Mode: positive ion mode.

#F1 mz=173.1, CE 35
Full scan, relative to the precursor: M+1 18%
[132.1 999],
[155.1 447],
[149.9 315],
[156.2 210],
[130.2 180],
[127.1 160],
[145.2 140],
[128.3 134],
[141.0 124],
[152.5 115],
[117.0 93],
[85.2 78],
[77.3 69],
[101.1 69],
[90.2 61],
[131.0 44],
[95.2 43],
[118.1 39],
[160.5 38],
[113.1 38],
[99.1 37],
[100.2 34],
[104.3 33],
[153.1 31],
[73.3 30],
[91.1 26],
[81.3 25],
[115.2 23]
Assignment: Best ion formula, uncertain: C8H17N2O2+. This spectrum alone may not be enough to confirm it. Observed at 13.0 min.

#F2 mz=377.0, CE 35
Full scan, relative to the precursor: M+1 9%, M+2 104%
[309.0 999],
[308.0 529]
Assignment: Reads as inorganic or metal-containing ion. This scan alone may not settle the call. Estimated probability 0.78. Observed at 30.8 min.

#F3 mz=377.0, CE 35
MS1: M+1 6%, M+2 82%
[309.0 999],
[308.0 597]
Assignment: Reads as inorganic or metal-containing ion. This scan alone may not settle the call. Estimated probability 0.78. Observed at 35.5 min.

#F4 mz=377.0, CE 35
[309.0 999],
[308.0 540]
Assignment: Reads as inorganic or metal-containing ion. This scan alone may not settle the call. Estimated probability 0.78. Observed at 9.8 min.

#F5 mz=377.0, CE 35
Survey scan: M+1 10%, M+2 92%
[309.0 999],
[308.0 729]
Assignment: Reads as inorganic or metal-containing ion. This scan alone may not settle the call. Estimated probability 0.78. Observed at 11.8 min.

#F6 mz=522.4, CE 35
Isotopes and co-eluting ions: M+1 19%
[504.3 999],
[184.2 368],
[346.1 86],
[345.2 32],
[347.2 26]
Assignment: Best ion formula, uncertain: C26H53NO7P+. This scan alone may not settle the call. Observed at 32.7 min.

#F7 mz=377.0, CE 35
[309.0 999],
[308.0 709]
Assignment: Reads as inorganic or metal-containing ion. This scan alone may not settle the call. Estimated probability 0.78. Observed at 29.5 min.

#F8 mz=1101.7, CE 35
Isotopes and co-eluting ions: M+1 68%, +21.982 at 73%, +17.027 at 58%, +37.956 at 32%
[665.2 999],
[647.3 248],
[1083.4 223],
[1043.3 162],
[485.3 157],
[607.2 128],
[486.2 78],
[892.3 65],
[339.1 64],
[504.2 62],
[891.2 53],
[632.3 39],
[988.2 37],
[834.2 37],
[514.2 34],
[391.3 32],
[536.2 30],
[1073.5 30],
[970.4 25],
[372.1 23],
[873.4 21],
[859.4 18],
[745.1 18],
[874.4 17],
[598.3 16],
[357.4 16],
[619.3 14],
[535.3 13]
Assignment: Tentatively Aureobasidin A, CCC(C)C1NC(=O)C2CCCN2C(=O)C(Cc2ccccc2)N(C)C(=O)C(Cc2ccccc2)NC(=O)C(C(C)C)N(C)C(=O)C(C(C)CC)OC(=O)C(C(C)(C)O)N(C)C(=O)C(CC(C)C)NC(=O)C(C(C)C)N(C)C1=O or a related isomer (C60H92N8O11, [M+H]+). This scan alone may not settle the call. Estimated probability 0.52. Observed at 34.0 min.
Possible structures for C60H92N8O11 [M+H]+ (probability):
0.52 Aureobasidin A, CCC(C)C1NC(=O)C2CCCN2C(=O)C(Cc2ccccc2)N(C)C(=O)C(Cc2ccccc2)NC(=O)C(C(C)C)N(C)C(=O)C(C(C)CC)OC(=O)C(C(C)(C)O)N(C)C(=O)C(CC(C)C)NC(=O)C(C(C)C)N(C)C1=O
0.05 CCC(C)C1OC(=O)C(C(C)(C)O)N(C)C(=O)C(CC(C)C)NC(=O)C(C(C)C)N(C)C(=O)C(CC(C)C)NC(=O)C2CCCN2C(=O)C(Cc2ccccc2)N(C)C(=O)C(Cc2ccccc2)NC(=O)C(C(C)C)N(C)C1=O
0.03 CCC(C)C1NC(=O)C2CCCN2C(=O)C(Cc2ccccc2)N(C)C(=O)C(Cc2ccccc2)NC(=O)C(C(C)C)N(C)C(=O)C(C(C)CC)OC(=O)C(C(O)CC)N(C)C(=O)C(CC(C)C)NC(=O)C(C(C)C)N(C)C1=O
0.03 CCC(C)C1NC(=O)C2CCCN2C(=O)C(Cc2ccccc2)N(C)C(=O)C(Cc2ccccc2)NC(=O)C(C(C)C)N(C)C(=O)C(C(C)CC)OC(=O)C(C(C)CO)N(C)C(=O)C(CC(C)C)NC(=O)C(C(C)C)N(C)C1=O
0.37 other

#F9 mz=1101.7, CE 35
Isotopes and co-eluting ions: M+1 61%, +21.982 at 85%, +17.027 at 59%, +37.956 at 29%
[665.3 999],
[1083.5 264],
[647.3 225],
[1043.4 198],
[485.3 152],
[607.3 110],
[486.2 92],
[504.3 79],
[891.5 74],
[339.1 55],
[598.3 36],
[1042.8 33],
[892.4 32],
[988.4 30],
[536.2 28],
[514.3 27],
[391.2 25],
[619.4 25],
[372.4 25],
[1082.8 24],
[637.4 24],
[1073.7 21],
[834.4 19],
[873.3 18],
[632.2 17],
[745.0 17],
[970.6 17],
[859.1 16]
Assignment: Tentatively Aureobasidin A, CCC(C)C1NC(=O)C2CCCN2C(=O)C(Cc2ccccc2)N(C)C(=O)C(Cc2ccccc2)NC(=O)C(C(C)C)N(C)C(=O)C(C(C)CC)OC(=O)C(C(C)(C)O)N(C)C(=O)C(CC(C)C)NC(=O)C(C(C)C)N(C)C1=O or a related isomer (C60H92N8O11, [M+H]+). This scan alone may not settle the call. Estimated probability 0.52. Observed at 39.6 min.
Possible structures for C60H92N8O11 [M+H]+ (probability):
0.52 Aureobasidin A, CCC(C)C1NC(=O)C2CCCN2C(=O)C(Cc2ccccc2)N(C)C(=O)C(Cc2ccccc2)NC(=O)C(C(C)C)N(C)C(=O)C(C(C)CC)OC(=O)C(C(C)(C)O)N(C)C(=O)C(CC(C)C)NC(=O)C(C(C)C)N(C)C1=O
0.07 CCC(C)C1OC(=O)C(C(C)(C)O)N(C)C(=O)C(CC(C)C)NC(=O)C(C(C)C)N(C)C(=O)C(CC(C)C)NC(=O)C2CCCN2C(=O)C(Cc2ccccc2)N(C)C(=O)C(Cc2ccccc2)NC(=O)C(C(C)C)N(C)C1=O
0.03 CCC(C)C1NC(=O)C2CCCN2C(=O)C(Cc2ccccc2)N(C)C(=O)C(Cc2ccccc2)NC(=O)C(C(C)C)N(C)C(=O)C(C(C)CC)OC(=O)C(C(O)CC)N(C)C(=O)C(CC(C)C)NC(=O)C(C(C)C)N(C)C1=O
0.38 other

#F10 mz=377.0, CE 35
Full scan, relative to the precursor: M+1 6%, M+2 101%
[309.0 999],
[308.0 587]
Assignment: Reads as inorganic or metal-containing ion. This scan alone may not settle the call. Estimated probability 0.78. Observed at 9.7 min.

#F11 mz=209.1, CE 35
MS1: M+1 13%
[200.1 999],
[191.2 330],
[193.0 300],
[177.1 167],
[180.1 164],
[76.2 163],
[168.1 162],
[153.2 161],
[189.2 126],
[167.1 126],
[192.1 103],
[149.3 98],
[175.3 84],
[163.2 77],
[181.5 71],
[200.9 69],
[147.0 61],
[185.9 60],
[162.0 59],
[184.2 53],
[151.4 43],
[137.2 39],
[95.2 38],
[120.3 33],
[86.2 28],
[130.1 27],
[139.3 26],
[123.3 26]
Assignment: Best ion formula, uncertain: C11H17N2O2+. This spectrum alone may not be enough to confirm it. Observed at 14.3 min.

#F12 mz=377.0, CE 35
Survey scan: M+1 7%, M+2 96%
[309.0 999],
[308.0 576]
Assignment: Reads as inorganic or metal-containing ion. This scan alone may not settle the call. Estimated probability 0.78. Observed at 31.6 min.

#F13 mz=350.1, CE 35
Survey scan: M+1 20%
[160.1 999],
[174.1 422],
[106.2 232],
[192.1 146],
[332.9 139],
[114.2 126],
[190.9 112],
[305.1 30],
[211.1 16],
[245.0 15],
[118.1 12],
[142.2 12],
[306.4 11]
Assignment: Tentatively Ampicillin, CC1(C)SC2C(NC(=O)C(N)c3ccccc3)C(=O)N2C1C(=O)O or a related isomer (C16H19N3O4S, [M+H]+). This spectrum alone may not be enough to confirm it. Estimated probability 0.52. Observed at 9.9 min.
Possible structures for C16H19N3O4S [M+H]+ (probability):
0.35 Ampicillin, CC1(C)SC2C(NC(=O)C(N)c3ccccc3)C(=O)N2C1C(=O)O
0.07 CC1(C)SC(=O)C(NC(=O)C(N)c2ccccc2)=CNC1C(=O)O
0.04 CC1(C)SC2C(C(=O)O)N=C(C(N)c3ccccc3)N2C1C(=O)O
0.54 other

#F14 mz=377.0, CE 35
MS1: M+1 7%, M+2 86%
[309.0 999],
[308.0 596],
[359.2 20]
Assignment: Reads as inorganic or metal-containing ion. This scan alone may not settle the call. Estimated probability 0.78. Observed at 16.7 min.

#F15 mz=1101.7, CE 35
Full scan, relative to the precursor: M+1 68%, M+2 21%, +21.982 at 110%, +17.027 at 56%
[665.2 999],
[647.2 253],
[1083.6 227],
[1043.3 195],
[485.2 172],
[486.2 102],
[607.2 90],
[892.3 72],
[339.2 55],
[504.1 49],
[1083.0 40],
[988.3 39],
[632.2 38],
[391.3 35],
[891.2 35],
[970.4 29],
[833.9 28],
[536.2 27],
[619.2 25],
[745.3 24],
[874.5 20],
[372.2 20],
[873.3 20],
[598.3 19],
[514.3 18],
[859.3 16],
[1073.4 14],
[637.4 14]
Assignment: Tentatively Aureobasidin A, CCC(C)C1NC(=O)C2CCCN2C(=O)C(Cc2ccccc2)N(C)C(=O)C(Cc2ccccc2)NC(=O)C(C(C)C)N(C)C(=O)C(C(C)CC)OC(=O)C(C(C)(C)O)N(C)C(=O)C(CC(C)C)NC(=O)C(C(C)C)N(C)C1=O or a related isomer (C60H92N8O11, [M+H]+). This scan alone may not settle the call. Estimated probability 0.52. Observed at 42.0 min.
Possible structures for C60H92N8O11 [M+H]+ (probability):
0.52 Aureobasidin A, CCC(C)C1NC(=O)C2CCCN2C(=O)C(Cc2ccccc2)N(C)C(=O)C(Cc2ccccc2)NC(=O)C(C(C)C)N(C)C(=O)C(C(C)CC)OC(=O)C(C(C)(C)O)N(C)C(=O)C(CC(C)C)NC(=O)C(C(C)C)N(C)C1=O
0.09 CCC(C)C1OC(=O)C(C(C)(C)O)N(C)C(=O)C(CC(C)C)NC(=O)C(C(C)C)N(C)C(=O)C(CC(C)C)NC(=O)C2CCCN2C(=O)C(Cc2ccccc2)N(C)C(=O)C(Cc2ccccc2)NC(=O)C(C(C)C)N(C)C1=O
0.04 CCC(C)C1NC(=O)C2CCCN2C(=O)C(Cc2ccccc2)N(C)C(=O)C(Cc2ccccc2)NC(=O)C(C(C)C)N(C)C(=O)C(C(C)CC)OC(=O)C(C(O)CC)N(C)C(=O)C(CC(C)C)NC(=O)C(C(C)C)N(C)C1=O
0.03 CCC(C)C1N=C(O)C2CCCN2C(=O)C(C(O)c2ccccc2)N(C)C(=O)C(Cc2ccccc2)N=C(O)C(C(C)C)N(C)C(=O)C(C(C)CC)OC(=O)C(C(C)C)N(C)C(=O)C(CC(C)C)N=C(O)C(C(C)C)N(C)C1=O
0.03 CCC(C)C1NC(=O)C2CCCN2C(=O)C(Cc2ccccc2)N(C)C(=O)C(Cc2ccccc2)NC(=O)C(C(C)C)N(C)C(=O)C(C(C)CC)OC(=O)C(C(C)CO)N(C)C(=O)C(CC(C)C)NC(=O)C(C(C)C)N(C)C1=O
0.29 other

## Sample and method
Species named by the depositors: Spinacia oleracea
Instrument: LTQ-FT (Thermo Fisher Scientific)
Sample: organism: Spinacia oleracea; cultivar: Nihon; treatment: no film
